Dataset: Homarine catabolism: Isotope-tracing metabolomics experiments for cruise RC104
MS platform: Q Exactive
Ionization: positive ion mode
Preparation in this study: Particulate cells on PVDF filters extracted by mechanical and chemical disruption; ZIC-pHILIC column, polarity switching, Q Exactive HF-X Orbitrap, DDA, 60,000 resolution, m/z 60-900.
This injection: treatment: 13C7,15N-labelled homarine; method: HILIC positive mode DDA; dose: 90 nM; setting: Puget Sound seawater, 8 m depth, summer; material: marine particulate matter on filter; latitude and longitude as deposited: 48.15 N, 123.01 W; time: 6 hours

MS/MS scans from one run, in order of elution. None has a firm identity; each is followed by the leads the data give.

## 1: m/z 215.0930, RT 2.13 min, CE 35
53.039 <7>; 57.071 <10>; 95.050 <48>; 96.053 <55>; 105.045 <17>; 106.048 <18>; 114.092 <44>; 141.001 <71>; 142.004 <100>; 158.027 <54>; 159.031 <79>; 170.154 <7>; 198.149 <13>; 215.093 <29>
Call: Precursor loses C4H8 to 159.031. Low-mass fragments fit 114.092 C6H12NO+, 105.045 C6H5N2+, 95.050 C6H7O+. No confident formula. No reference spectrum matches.

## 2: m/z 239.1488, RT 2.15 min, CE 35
89.060 <100> (C4H9O2+ from *CCOCCO); 107.071 <6> (C4H11O3+ from *OCCOCCO); 133.086 <46> (C6H13O3+ from *CCOCCOCCO); 151.096 <4> (C6H15O4+ from *OCCOCCOCCO); 165.139 <4>; 177.112 <6> (C8H17O4+ from *CCOCCOCCOCCO); 193.134 <24>; 221.128 <6>; 239.149 <13> (precursor)
Call: [M+H]+ of C10H22O6, probably pentaethylene glycol, OCCOCCOCCOCCOCCO. Class: Organooxygen compounds.
Chance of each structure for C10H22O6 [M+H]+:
  0.87 pentaethylene glycol, OCCOCCOCCOCCOCCO
  0.13 none of these

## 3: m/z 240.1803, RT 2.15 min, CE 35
89.060 <72> (C4H9O2+); 90.064 <26>; 107.071 <7> (C4H11O3+ from *OCCOCCO); 133.086 <27>; 134.089 <17>; 151.097 <5> (C6H15O4+ from *OCCOCCOCCO); 170.129 <5>; 177.112 <6> (C8H17O4+ (loss of C2H9NO)); 194.137 <13>; 195.123 <100> (C8H19O5+ (loss of C2H7N)); 222.132 <4>
Call: [M+NH4]+ of C10H22O5, probably 3,6,9,12-Tetraoxatetradecan-1-ol, CCOCCOCCOCCOCCO. Class: Organooxygen compounds.
Chance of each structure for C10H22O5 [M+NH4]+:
  0.71 3,6,9,12-Tetraoxatetradecan-1-ol, CCOCCOCCOCCOCCO
  0.29 none of these

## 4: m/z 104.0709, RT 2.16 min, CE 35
57.034 <22> (C3H5O+ (loss of CH5NO)); 58.066 <13> (C3H8N+ (loss of CH2O2)); 62.930 <8>; 75.879 <6>; 75.909 <4>; 86.061 <93> (C4H8NO+ (loss of H2O)); 104.071 <100> (precursor)
Call: [M+H]+ of C4H9NO2, probably 3-aminoisobutanoic acid, CC(CN)C(=O)O.
Chance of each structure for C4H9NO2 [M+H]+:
  0.79 3-aminoisobutanoic acid, CC(CN)C(=O)O
  0.21 none of these

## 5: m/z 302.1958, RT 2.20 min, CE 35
62.061 <6> (C2H8NO+); 81.071 <10> (C6H9+); 84.081 <5> (C5H10N+); 102.092 <100> (C5H12NO+); 123.117 <27> (C9H15+); 202.107 <6> (C9H16NO4+); 302.196 <98> (precursor)
Call: [M+H]+ of C15H27NO5; best candidate, uncertain: CC1(C)CC(OC(=O)CCC(=O)O)CC(C)(C)N1CCO.
Chance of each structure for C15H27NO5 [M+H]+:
  0.54 CC1(C)CC(OC(=O)CCC(=O)O)CC(C)(C)N1CCO
  0.07 CC1(C)CC(O)CC(C)(C)N1CCOC(=O)CCC(=O)O
  0.03 CCON1C(C)(C)CC(OC(=O)CCC(=O)O)CC1(C)C
  0.36 none of these

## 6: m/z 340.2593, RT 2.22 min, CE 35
69.071 <7> (C5H9+); 96.081 <27> (C6H10N+); 99.045 <2> (C5H7O2+); 113.108 <13> (C6H13N2+); 114.092 <34> (C6H12NO+); 209.165 <39> (C12H21N2O+); 226.191 <5> (C12H24N3O+); 227.175 <20> (C12H23N2O2+); 322.249 <62>; 340.259 <100> (precursor)
Call: Composition C18H34N3O3+; not identified further. Class: Lactams.

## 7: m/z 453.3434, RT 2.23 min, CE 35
96.081 <7> (C6H10N+); 100.112 <21> (C6H14N+); 113.108 <4> (C6H13N2+); 114.092 <18> (C6H12NO+); 182.154 <6> (C11H20NO+); 209.165 <25> (C12H21N2O+); 210.149 <12> (C12H20NO2+); 226.191 <8> (C12H24N3O+); 227.175 <3>; 228.159 <4> (C12H22NO3+); 322.249 <9>; 336.229 <3> (C18H30N3O3+); 435.333 <26>; 453.343 <100> (precursor)
Call: Composition C24H45N4O4+; not identified further. Class: Lactams.

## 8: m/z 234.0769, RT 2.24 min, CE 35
100.076 <3> (C5H10NO+); 112.074 <17> (C4H11NNaO+); 128.071 <4> (C6H10NO2+); 144.993 <72> (C3H6NaO3S+ (loss of C4H11NO)); 163.004 <4> (C3H8NaO4S+ (loss of C4H9N)); 178.123 <8>; 186.019 <5>; 187.883 <16>; 210.899 <10>; 216.102 <6>; 234.077 <100> (precursor)
Call: [M+Na]+ of C7H17NO4S; best candidate, uncertain: C[N+](C)(CCO)CCCS(=O)(=O)[O-]. Class: Organic sulfonic acids and derivatives.
Chance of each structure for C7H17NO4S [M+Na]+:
  0.53 C[N+](C)(CCO)CCCS(=O)(=O)[O-]
  0.47 none of these

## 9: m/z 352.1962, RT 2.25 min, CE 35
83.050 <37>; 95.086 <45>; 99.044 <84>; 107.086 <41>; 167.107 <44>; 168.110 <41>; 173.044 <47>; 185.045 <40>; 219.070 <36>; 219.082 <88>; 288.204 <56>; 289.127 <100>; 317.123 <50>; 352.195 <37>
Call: Low-mass fragments fit 107.086 C8H11+, 99.044 C5H7O2+, 95.086 C7H11+, 83.050 C5H7O+. No confident formula. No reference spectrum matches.

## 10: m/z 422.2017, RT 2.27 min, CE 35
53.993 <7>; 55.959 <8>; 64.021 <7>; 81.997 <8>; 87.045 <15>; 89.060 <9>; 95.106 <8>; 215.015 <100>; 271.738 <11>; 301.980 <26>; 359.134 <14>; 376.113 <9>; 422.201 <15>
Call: Ion formula probably C18H32NO10+. A better scan would help confirm this. Much of the strong signal is not assigned to this ion.

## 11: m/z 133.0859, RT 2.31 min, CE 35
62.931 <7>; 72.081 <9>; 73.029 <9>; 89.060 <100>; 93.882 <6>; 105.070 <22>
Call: Tentative formulas, best first: C6H13O3+ (score 0.53, explains 39%). The first would be C6H12O3 as [M+H]+. Assuming C6H13O3+: assigned ions: 89.060 C4H9O2+, 73.029 C3H5O2+. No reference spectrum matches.

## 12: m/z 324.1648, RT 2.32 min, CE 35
83.050 <35> (C5H7O+); 99.044 <16> (C5H7O2+); 110.060 <13> (C6H8NO+); 114.092 <45> (C6H12NO+); 131.118 <14>; 152.107 <99> (C9H14NO+); 155.034 <27> (C7H7O4+); 157.050 <20> (C7H9O4+); 173.044 <21> (C7H9O5+); 176.107 <27> (C11H14NO+); 194.118 <100> (C11H16NO2+); 213.076 <22> (C10H13O5+); 231.086 <10> (C10H15O6+ (loss of C3H11NO2)); 289.128 <87>
Call: Ion formula probably C13H26NO8+. This ion alone may not settle the call.

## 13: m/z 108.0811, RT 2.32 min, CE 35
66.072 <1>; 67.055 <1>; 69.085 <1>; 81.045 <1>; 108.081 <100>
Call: Ion formula probably C7H10N+. A better scan would help confirm this.

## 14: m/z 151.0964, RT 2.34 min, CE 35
89.060 <100> (C4H9O2+ from *CCOCCO); 107.071 <6> (C4H11O3+ (loss of C2H4O)); 108.081 <11>; 130.086 <6>; 151.097 <5> (precursor)
Call: [M+H]+ of C6H14O4, probably Triethylene glycol, OCCOCCOCCO. Class: Organooxygen compounds. A better scan would help confirm this.
Chance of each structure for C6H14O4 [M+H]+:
  0.74 Triethylene glycol, OCCOCCOCCO
  0.26 none of these

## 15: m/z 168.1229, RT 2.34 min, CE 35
89.060 <100> (C4H9O2+ from *CCOCCO); 107.071 <8> (C4H11O3+ from *OCCOCCO); 108.089 <7>; 130.086 <4>; 133.086 <8> (C6H13O3+ (loss of H2O + NH3)); 150.091 <14>; 151.076 <4>; 151.097 <50> (C6H15O4+ (loss of NH3))
Call: [M+NH4]+ of C6H14O4, probably Triethylene glycol, OCCOCCOCCO. Class: Organooxygen compounds. A better scan would help confirm this.
Chance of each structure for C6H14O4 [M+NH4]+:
  0.70 Triethylene glycol, OCCOCCOCCO
  0.30 none of these
